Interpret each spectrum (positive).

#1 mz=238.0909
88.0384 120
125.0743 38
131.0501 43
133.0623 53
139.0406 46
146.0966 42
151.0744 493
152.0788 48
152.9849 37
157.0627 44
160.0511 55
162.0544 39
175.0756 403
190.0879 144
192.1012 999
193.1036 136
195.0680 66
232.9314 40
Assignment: Neutral losses: CH4S to 190.0879. By mass alone: 88.0384 C3H6NO2+. Tentative formulas, best first: C12H16NO2S+ (score 0.34, explains 56%). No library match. Retention 0.5 min.

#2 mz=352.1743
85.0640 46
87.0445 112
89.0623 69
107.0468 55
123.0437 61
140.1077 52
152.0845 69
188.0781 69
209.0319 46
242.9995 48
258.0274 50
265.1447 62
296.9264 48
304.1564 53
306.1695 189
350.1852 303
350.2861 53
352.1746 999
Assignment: Neutral losses: CH2O2 to 306.1695. By mass alone: 140.1077 C8H14NO+, 87.0445 C4H7O2+. No confident formula. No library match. Retention 2.5 min.

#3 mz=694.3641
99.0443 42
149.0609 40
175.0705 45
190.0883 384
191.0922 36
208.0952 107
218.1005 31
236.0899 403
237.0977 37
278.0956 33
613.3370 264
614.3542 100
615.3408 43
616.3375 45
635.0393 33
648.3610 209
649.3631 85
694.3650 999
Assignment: By mass alone: 99.0443 C5H7O2+. No confident formula. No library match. Retention 2.8 min.

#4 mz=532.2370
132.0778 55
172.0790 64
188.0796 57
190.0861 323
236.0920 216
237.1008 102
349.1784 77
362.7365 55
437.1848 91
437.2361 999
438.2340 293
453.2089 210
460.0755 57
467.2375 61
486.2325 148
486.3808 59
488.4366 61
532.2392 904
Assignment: Neutral losses: CH2O2 to 486.2325. No confident formula. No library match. Retention 2.5 min.

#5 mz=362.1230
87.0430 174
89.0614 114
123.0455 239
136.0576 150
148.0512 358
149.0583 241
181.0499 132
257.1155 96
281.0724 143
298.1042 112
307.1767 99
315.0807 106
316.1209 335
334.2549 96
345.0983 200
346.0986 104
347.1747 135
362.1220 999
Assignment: Tentative composition C18H20NO7+. Retention 2.3 min.

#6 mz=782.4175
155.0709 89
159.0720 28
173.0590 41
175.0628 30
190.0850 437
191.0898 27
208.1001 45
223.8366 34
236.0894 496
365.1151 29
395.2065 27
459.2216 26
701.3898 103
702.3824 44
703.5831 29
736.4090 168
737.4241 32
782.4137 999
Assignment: Neutral losses: CH2O2 to 736.4090. By mass alone: 155.0709 C8H11O3+. No confident formula. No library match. Retention 3.0 min.

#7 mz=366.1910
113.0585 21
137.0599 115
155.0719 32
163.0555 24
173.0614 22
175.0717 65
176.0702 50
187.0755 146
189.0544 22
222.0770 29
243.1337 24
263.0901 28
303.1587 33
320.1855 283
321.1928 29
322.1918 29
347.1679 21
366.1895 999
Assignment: Neutral losses: CH2O2 to 320.1855. No confident formula. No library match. Retention 2.7 min.

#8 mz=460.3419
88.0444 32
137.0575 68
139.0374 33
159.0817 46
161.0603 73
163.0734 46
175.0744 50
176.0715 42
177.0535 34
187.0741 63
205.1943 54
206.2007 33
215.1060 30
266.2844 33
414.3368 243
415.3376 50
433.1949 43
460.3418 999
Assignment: Tentative composition C28H46NO4+. Retention 6.1 min.
Fragment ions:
m/z 460.3418 C28H46NO4+ (precursor)
m/z 414.3368 C27H44NO2+ (CH2O2 lost)
m/z 266.2844 C18H36N+ (C10H10O4 lost)
m/z 215.1060 C14H15O2+
m/z 205.1943 C15H25+
m/z 187.0741 C12H11O2+
m/z 177.0535 C10H9O3+
m/z 175.0744 C11H11O2+
m/z 161.0603 C10H9O2+

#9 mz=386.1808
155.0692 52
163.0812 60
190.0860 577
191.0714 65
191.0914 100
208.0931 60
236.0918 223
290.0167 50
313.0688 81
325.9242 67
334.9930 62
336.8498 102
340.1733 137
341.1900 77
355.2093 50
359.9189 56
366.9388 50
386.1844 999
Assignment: Neutral losses: CH2O2 to 340.1733. Tentative formulas, best first: C18H28NO8+ (score 0.50, explains 45%). Assuming C18H28NO8+: assigned ions: 340.1733 C17H26NO6+, 236.0918 C12H14NO4+, 190.0860 C11H12NO2+, 155.0692 C8H11O3+. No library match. Retention 1.8 min.

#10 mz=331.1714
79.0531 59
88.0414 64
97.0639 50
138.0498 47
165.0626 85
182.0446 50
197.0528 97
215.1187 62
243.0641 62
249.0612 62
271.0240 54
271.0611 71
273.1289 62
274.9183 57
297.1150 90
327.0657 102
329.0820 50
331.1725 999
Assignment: Tentative composition C14H28NaO7+. This ion alone may not settle the call. Retention 2.7 min.

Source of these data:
Species: Homo sapiens
Instrument: maXis
Study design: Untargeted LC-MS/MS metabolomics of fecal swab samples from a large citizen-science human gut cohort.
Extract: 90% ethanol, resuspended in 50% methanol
Material: feces
Clinical group: healthy
Dataset: AmericanGut3K dataset
MassIVE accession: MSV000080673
